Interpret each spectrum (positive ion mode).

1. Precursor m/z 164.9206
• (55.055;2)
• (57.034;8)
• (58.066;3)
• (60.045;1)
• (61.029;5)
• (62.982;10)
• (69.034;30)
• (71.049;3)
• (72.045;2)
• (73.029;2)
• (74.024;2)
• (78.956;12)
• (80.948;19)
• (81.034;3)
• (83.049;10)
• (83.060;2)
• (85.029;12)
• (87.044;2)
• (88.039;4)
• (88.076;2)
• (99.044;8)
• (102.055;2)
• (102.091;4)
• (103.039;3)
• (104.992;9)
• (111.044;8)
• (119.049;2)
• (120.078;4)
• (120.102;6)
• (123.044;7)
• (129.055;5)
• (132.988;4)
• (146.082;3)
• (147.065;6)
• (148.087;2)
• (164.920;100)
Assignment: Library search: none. No confident formula. RT = 16 s

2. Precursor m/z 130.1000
• (56.050;6) = C3H6N+ (loss of C2H6N2O)
• (70.065;100) = C4H8N+ (loss of CH4N2O)
• (71.049;33) = C4H7O+ (loss of CH5N3)
• (84.045;21) = C4H6NO+ (loss of CH6N2)
• (84.081;10)
• (87.004;22)
• (87.044;4)
• (98.071;59) = C4H8N3+ (loss of CH4O)
• (112.087;19) = C5H10N3+ (loss of H2O)
• (112.099;12)
• (113.964;5)
• (130.098;25) = precursor
Assignment: C5H12N3O+; most likely C5H11N3O as [M+H]+. No structure assigned. (p = 0.87). RT = 17 s

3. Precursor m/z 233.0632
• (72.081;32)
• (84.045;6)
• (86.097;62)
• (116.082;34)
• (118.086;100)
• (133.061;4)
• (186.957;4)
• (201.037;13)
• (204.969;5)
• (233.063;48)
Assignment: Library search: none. No confident formula. Losses from the precursor: CH4O to 201.037. Fragments with one fitting formula: 84.045 C4H6NO+. RT = 18 s

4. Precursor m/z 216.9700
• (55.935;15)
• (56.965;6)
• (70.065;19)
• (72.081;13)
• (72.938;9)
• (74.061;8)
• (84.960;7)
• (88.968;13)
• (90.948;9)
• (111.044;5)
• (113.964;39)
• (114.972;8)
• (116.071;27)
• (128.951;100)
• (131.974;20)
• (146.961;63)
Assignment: Likely inorganic or metal-containing ion. (p = 0.80). RT = 20 s

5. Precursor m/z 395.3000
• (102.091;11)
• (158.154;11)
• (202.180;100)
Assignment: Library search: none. Formula candidates: C21H39N4O3+, score 0.09. Fragments with one fitting formula: 102.091 C5H12NO+. RT = 22 s

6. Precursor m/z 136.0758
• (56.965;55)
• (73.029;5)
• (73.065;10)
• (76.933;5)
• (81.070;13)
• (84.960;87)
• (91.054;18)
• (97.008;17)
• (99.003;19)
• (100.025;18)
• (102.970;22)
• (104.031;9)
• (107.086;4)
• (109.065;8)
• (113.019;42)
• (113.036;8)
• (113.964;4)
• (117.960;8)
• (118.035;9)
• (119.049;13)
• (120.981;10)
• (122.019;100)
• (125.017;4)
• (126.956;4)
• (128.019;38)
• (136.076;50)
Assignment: Ion formula probably C8H10NO+. Much of the strong signal is not assigned to this ion. RT = 24 s

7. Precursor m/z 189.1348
• (55.055;8) = C4H7+
• (56.965;16)
• (69.034;20) = C4H5O+
• (72.081;37) = C4H10N+
• (73.029;6) = C3H5O2+
• (75.044;30) = C3H7O2+
• (81.070;6)
• (83.049;17) = C5H7O+
• (84.081;10) = C5H10N+
• (84.960;35)
• (85.028;5) = C4H5O2+
• (86.096;58) = C5H12N+
• (87.044;7) = C4H7O2+
• (88.040;6) = C3H6NO2+
• (88.952;8)
• (97.029;7) = C5H5O2+ (loss of C2H12N4)
• (98.060;24) = C5H8NO+ (loss of C2H9N3O)
• (99.044;18) = C5H7O2+ (loss of C2H10N4)
• (101.060;6) = C5H9O2+ (loss of C2H8N4)
• (111.044;17)
• (112.076;32) = C6H10NO+ (loss of CH7N3O)
• (115.039;6)
• (118.086;7) = C5H12NO2+ (loss of C2H5N3)
• (120.981;6)
• (121.966;8)
• (125.060;6)
• (128.071;8) = C6H10NO2+ (loss of CH7N3)
• (129.055;21)
• (130.050;19)
• (130.086;100) = C6H12NO2+ (loss of CH5N3)
• (131.090;6)
• (139.003;11)
• (144.102;6)
• (166.944;13)
• (172.108;18) = C7H14N3O2+ (loss of NH3)
• (189.135;42) = precursor
Assignment: C7H17N4O2+; most likely C7H16N4O2 as [M+H]+. No structure assigned. (p = 0.81). RT = 31 s.
Chance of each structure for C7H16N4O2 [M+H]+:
- Homoarginine, N=C(N)NCCCCC(N)C(=O)O: 9%
- CN(CCCCN=C(N)N)C(=O)O (in silico): 5%
- N=C(N)NCCCCNC(=O)CO (in silico): 3%
- other: 83%

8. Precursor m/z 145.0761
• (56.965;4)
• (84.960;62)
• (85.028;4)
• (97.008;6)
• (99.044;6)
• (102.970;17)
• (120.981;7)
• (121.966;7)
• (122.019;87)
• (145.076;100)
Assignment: Ion formula probably C9H9N2+. Possibly formed in the source. Much of the strong signal is not assigned to this ion. RT = 38 s

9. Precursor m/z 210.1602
• (56.965;6)
• (80.948;14)
• (84.960;14)
• (87.044;12)
• (109.076;12) = C6H9N2+
• (153.103;5) = C8H13N2O+ (loss of C3H7N)
• (168.078;6)
• (187.028;17)
• (192.103;6)
• (193.134;92) = C11H17N2O+ (loss of NH3)
• (205.039;10)
• (210.161;100) = precursor
Assignment: Ion formula probably C11H20N3O+. (p = 0.57). RT = 41 s

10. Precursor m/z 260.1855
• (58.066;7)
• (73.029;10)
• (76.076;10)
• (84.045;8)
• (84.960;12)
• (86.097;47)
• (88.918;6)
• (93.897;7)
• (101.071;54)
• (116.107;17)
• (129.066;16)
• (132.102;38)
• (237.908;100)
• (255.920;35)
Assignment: Ion formula probably C13H26NO4+. Much of the strong signal is not assigned to this ion. RT = 44 s

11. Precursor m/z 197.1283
• (73.029;5) = C3H5O2+
• (93.070;6) = C7H9+
• (95.049;87) = C6H7O+
• (107.086;5) = C8H11+ (loss of C2H6N2O2)
• (109.065;4) = C7H9O+ (loss of C3H8N2O)
• (109.101;8) = C8H13+ (loss of C2H4N2O2)
• (119.085;6) = C9H11+ (loss of CH6N2O2)
• (126.955;12)
• (133.101;21)
• (137.060;7) = C8H9O2+ (loss of C2H8N2)
• (137.096;17) = C9H13O+ (loss of CH4N2O)
• (141.055;100)
• (144.966;5)
• (151.123;16) = C9H15N2+ (loss of CH2O2)
• (174.986;23)
• (179.106;13)
• (179.119;87) = C10H15N2O+ (loss of H2O)
• (197.129;99) = precursor
Assignment: C10H17N2O2+; most likely C10H16N2O2 as [M+H]+. No structure assigned. (p = 0.82). RT = 47 s

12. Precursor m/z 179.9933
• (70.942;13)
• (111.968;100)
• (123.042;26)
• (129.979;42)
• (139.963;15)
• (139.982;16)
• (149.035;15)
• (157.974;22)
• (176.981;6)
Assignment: Likely inorganic or metal-containing ion. (p = 0.80). RT = 50 s

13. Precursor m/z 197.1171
• (73.029;10) = C3H5O2+
• (84.960;8)
• (93.070;4) = C7H9+
• (95.049;91) = C6H7O+
• (109.101;9) = C8H13+ (loss of C3H4O3)
• (119.086;11) = C9H11+ (loss of C2H6O3)
• (133.101;21) = C10H13+ (loss of CH2O2 + H2O)
• (137.060;4) = C8H9O2+ (loss of C3H8O)
• (137.096;9) = C9H13O+ (loss of C2H4O2)
• (141.055;99) = C7H9O3+ (loss of C4H8)
• (151.123;14)
• (165.019;5)
• (174.986;5)
• (179.119;100)
Assignment: C11H17O3+; most likely C11H16O3 as [M+H]+. No structure assigned. (p = 0.77). RT = 53 s

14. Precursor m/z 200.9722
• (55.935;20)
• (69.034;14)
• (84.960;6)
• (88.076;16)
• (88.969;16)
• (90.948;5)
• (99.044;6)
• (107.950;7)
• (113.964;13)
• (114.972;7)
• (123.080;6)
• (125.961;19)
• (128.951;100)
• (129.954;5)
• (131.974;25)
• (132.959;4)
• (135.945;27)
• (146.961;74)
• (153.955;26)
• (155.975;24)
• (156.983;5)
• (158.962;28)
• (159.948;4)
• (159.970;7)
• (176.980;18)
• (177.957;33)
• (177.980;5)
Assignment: Reads as iron adduct ion (FeC5H7NO4+). (p = 0.95). RT = 56 s

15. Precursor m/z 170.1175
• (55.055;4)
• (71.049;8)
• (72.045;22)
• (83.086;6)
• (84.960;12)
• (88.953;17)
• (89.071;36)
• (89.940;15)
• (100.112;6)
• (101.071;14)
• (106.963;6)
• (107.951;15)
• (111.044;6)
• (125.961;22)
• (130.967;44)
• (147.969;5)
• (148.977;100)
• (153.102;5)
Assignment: Ion formula probably C9H16NO2+. Much of the strong signal is not assigned to this ion. RT = 57 s

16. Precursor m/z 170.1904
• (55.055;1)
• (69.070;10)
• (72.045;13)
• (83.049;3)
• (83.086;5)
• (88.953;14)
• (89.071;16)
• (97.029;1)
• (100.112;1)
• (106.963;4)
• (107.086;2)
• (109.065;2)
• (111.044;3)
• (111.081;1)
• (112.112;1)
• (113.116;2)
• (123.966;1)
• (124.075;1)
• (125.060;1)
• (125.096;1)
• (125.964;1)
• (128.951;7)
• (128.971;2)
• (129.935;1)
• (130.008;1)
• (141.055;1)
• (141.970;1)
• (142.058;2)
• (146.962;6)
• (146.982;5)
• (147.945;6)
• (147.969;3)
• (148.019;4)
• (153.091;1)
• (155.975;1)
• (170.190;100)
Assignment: Ion formula probably C11H24N+. RT = 71 s

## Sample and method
Source given for the study: environmental samples
MS platform: Q Exactive
Preparation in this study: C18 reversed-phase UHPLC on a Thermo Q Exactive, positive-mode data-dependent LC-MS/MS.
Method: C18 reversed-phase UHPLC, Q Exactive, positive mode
Study: EMP 500 Metabolomics
Accession: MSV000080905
